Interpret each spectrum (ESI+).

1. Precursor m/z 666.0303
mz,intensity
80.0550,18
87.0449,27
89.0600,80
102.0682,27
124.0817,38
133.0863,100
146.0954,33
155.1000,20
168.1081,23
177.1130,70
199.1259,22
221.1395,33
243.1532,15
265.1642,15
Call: By mass alone: 146.0954 C10H12N+, 89.0600 C4H9O2+, 87.0449 C4H7O2+. Often a marker: 89.0600 (polyethylene glycol unit); isomers are possible. RT = 4.6 min

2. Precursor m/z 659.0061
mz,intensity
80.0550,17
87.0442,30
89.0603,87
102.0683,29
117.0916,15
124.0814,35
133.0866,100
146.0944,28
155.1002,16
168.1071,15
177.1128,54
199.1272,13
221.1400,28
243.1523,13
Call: By mass alone: 117.0916 C6H13O2+, 89.0603 C4H9O2+, 87.0442 C4H7O2+. Often a marker: 89.0603 (polyethylene glycol unit); isomers are possible. RT = 4.6 min

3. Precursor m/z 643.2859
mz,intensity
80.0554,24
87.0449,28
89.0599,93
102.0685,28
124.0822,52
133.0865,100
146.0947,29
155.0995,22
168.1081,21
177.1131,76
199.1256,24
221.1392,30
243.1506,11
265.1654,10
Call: By mass alone: 89.0599 C4H9O2+, 87.0449 C4H7O2+. Often a marker: 89.0599 (polyethylene glycol unit); isomers are possible. RT = 4.6 min

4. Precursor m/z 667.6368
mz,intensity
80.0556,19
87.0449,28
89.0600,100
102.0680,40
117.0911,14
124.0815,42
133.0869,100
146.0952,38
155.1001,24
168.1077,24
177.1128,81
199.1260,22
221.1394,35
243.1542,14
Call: By mass alone: 117.0911 C6H13O2+, 89.0600 C4H9O2+, 87.0449 C4H7O2+. Often a marker: 89.0600 (polyethylene glycol unit); isomers are possible. RT = 4.6 min

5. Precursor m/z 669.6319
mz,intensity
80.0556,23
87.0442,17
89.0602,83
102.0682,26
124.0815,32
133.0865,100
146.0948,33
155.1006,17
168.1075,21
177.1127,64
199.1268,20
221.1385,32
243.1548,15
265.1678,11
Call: By mass alone: 89.0602 C4H9O2+, 87.0442 C4H7O2+. Often a marker: 89.0602 (polyethylene glycol unit); isomers are possible. RT = 4.6 min

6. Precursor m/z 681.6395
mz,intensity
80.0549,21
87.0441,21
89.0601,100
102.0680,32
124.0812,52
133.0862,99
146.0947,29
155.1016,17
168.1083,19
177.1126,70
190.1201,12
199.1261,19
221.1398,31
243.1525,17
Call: Tentative composition C43H85O5+. RT = 4.6 min.
Fragment ions: 87.0441 C4H7O2+

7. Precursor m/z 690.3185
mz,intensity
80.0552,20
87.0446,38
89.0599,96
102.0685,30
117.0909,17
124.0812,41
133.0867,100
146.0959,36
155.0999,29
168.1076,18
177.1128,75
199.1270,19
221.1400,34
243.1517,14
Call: By mass alone: 146.0959 C10H12N+, 89.0599 C4H9O2+, 87.0446 C4H7O2+. Often a marker: 89.0599 (polyethylene glycol unit); isomers are possible. RT = 4.6 min

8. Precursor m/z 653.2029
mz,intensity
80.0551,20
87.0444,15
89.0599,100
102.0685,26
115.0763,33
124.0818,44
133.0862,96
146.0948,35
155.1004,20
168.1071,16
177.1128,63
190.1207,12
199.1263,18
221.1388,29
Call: By mass alone: 89.0599 C4H9O2+, 87.0444 C4H7O2+. Often a marker: 89.0599 (polyethylene glycol unit); isomers are possible. RT = 4.7 min

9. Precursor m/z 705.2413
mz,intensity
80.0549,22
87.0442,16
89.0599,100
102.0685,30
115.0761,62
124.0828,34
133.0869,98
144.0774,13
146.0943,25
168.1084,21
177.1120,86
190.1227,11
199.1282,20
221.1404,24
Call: By mass alone: 115.0761 C6H11O2+, 89.0599 C4H9O2+, 87.0442 C4H7O2+. Often a marker: 89.0599 (polyethylene glycol unit); isomers are possible. RT = 4.7 min

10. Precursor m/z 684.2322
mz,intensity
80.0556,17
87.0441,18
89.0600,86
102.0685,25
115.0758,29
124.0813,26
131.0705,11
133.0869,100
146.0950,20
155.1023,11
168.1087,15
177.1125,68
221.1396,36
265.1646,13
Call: By mass alone: 131.0705 C6H11O3+, 115.0758 C6H11O2+, 89.0600 C4H9O2+, 87.0441 C4H7O2+. Often a marker: 89.0600 (polyethylene glycol unit); isomers are possible. RT = 4.7 min

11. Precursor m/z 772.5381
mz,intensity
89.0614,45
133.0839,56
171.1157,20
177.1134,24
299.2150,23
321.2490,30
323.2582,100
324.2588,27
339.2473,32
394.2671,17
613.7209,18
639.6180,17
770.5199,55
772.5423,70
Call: Not annotated. RT = 5.4 min

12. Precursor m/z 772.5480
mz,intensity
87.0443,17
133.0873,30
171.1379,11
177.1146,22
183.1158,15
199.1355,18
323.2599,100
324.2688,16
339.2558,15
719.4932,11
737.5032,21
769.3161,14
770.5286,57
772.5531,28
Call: By mass alone: 87.0443 C4H7O2+. RT = 5.4 min

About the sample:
Sample origin: Homo sapiens
Acquired on: maXis
Study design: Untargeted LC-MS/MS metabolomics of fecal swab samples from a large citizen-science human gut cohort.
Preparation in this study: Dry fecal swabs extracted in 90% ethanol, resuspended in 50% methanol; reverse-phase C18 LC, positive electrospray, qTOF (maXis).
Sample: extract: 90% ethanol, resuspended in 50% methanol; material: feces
Dataset: AmericanGut3K dataset
MassIVE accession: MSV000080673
